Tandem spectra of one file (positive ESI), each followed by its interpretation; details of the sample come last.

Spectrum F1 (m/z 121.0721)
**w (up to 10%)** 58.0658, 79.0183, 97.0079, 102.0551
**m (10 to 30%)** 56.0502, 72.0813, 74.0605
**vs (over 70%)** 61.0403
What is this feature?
Ion formula probably C2H9N4O2+. The call may need more than this one scan. It comes off at 18 s.

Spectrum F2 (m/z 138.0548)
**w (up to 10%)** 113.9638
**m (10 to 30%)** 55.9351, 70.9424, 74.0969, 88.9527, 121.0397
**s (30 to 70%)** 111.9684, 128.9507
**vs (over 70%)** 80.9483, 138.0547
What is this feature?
Ion formula probably C7H8NO2+. It comes off at 18 s.

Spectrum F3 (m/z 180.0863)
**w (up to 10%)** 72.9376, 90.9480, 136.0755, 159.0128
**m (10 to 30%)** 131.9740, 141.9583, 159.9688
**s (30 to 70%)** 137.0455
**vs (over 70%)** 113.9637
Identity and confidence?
Likely inorganic or metal-containing ion. This scan alone may not settle the call. It comes off at 19 s.

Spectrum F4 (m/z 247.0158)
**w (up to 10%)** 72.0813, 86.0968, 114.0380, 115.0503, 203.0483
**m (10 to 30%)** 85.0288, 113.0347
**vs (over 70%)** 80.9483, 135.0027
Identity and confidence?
No annotation. It comes off at 20 s.

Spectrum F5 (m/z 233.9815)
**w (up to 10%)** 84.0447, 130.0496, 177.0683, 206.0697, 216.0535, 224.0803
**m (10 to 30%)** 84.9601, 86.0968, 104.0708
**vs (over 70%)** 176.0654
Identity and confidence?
Unassigned. It comes off at 20 s.

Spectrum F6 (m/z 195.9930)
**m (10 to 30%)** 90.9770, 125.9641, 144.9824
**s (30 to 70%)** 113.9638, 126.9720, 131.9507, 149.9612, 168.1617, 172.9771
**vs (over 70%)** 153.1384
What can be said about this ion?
Likely inorganic or metal-containing ion. It comes off at 220 s.

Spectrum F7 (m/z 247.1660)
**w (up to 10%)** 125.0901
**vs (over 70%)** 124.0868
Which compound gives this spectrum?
The ion is C12H19N6+. This scan alone may not settle the call. It comes off at 228 s.
Peak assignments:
  m/z 124.0868 C6H10N3+

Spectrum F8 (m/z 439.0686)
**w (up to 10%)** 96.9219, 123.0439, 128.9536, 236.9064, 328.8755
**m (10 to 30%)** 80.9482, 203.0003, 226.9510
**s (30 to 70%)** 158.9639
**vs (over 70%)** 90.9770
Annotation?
Likely inorganic or metal-containing ion. It comes off at 229 s.

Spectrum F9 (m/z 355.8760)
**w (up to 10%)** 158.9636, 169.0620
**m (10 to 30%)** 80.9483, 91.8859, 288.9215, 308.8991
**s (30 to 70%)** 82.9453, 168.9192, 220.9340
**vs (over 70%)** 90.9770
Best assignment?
Likely inorganic or metal-containing ion. It comes off at 358 s.

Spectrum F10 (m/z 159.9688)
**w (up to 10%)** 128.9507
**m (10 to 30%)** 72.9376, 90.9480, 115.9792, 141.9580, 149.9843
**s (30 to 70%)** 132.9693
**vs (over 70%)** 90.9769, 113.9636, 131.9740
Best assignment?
Likely inorganic or metal-containing ion. It comes off at 369 s.

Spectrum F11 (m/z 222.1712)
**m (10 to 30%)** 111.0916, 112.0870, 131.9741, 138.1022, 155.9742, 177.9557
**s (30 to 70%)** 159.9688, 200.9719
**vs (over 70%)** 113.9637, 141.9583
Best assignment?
Ion formula probably C11H20N5+. The call may need more than this one scan. Much of the strong signal is not assigned to this ion. It comes off at 458 s.

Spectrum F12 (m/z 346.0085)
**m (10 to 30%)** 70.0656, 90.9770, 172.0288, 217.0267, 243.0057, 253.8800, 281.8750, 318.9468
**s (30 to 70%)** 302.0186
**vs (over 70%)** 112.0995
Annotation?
Likely iron adduct ion: FeC10H14N2O8+. This scan alone may not settle the call. It comes off at 508 s.

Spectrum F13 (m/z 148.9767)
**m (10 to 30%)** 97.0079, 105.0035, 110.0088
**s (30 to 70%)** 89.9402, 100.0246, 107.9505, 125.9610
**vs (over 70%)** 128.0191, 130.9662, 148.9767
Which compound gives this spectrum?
Likely inorganic or metal-containing ion. It comes off at 535 s.

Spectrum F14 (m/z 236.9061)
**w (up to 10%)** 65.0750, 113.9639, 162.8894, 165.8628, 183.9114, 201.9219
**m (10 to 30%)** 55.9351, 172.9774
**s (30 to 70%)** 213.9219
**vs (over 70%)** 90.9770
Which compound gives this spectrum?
Likely inorganic or metal-containing ion. It comes off at 539 s.

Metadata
Organism or sample type: Homo sapiens
Instrument: Q Exactive
Study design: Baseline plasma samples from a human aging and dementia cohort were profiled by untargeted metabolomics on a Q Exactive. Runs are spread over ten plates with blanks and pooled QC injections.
Material: blood plasma
Dataset: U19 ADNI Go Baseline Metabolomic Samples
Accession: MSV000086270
